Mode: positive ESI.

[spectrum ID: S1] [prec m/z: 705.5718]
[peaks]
133.081  46
139.075  48 C8H11O2+
184.072  155
229.737  54
293.973  43
337.233  49
342.242  41
361.190  49
361.224  43
364.281  1000
365.287  393
366.287  60
424.237  51
495.308  47
548.292  45
605.543  51
608.408  56
647.490  45 C36H68N2NaO6+ (C4H10 lost)
ID: Ion formula probably C40H78N2NaO6+. A better scan would help confirm this. (p = 0.76). It comes off at 7.4 min.

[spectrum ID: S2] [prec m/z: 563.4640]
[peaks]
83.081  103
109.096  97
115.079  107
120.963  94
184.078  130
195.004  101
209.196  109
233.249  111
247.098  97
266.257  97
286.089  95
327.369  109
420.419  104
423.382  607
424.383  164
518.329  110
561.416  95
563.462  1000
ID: Unknown. It comes off at 8.9 min.

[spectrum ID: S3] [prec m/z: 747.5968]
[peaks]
81.068  53
86.094  56
104.108  57 C5H14NO+
184.072  1000 C5H15NO4P+
185.074  93
267.264  58
276.256  49
282.282  69
308.296  55 C20H38NO+
310.319  46
313.271  52 C19H37O3+
603.532  139
604.538  82 C35H75NO4P+
605.549  318
606.552  172 C35H77NO4P+
607.558  66
684.493  46
745.525  134
ID: Ion formula probably C41H84N2O7P+. It comes off at 9.0 min.

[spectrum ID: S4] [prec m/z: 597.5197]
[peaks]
85.101  152 C6H13+
115.085  1000 C5H11N2O+
116.065  135
139.115  137
149.129  140 C6H17N2O2+
157.068  148
210.189  144
213.142  152
265.240  144
305.255  435
323.268  275 C19H35N2O2+
325.252  210 C23H33O+
341.278  544 C19H37N2O3+
411.377  142
576.188  188
578.551  144
595.538  235
597.515  321 precursor
ID: Ion formula probably C35H69N2O5+. (p = 0.54). It comes off at 9.1 min.
Possible structures for C35H68N2O5 [M+H]+ (probability): CCCCCCCCCCCCCCCC(=O)OC(CCCCCC)CCCCCCC(=O)NC(CCCN)C(=O)O 38%; other 62%

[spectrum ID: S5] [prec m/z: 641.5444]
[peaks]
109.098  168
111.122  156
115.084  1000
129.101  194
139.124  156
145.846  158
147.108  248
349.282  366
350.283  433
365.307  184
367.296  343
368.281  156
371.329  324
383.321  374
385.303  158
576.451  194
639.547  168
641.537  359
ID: Ion formula probably C37H73N2O6+. The call may need more than this one scan. It comes off at 9.4 min.

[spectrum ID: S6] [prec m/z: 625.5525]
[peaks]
115.085  1000 C5H11N2O+
116.069  252 C5H10NO2+
117.073  164
155.084  164 C12H11+
207.103  157
226.950  177
237.224  216
324.245  155
351.300  802 C21H39N2O2+
352.283  195 C21H38NO3+
367.332  191 C22H43N2O2+
369.312  523 C21H41N2O3+
370.308  152
371.332  273
387.322  157 C21H43N2O4+
520.585  250
605.518  155
625.550  277 precursor
ID: Ion formula probably C37H73N2O5+. (p = 0.57). It comes off at 10.9 min.
Possible structures for C37H72N2O5 [M+H]+ (probability): CCCCCCCCCCCCCCCC(=O)OC(CCCCCCCCCCCCC)CC(=O)NC(CCCN)C(=O)O 19%; CCCCCCCCCCCCCCCC(=O)OC(CCCCCCCC)CCCCCCC(=O)NC(CCCN)C(=O)O 11%; other 70%

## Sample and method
Species named by the depositors: Homo sapiens
Instrument: maXis
Preparation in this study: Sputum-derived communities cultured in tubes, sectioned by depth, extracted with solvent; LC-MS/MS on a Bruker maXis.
Material: sputum culture section
Treatment: untreated
Data set: 3D WinCF Tubes
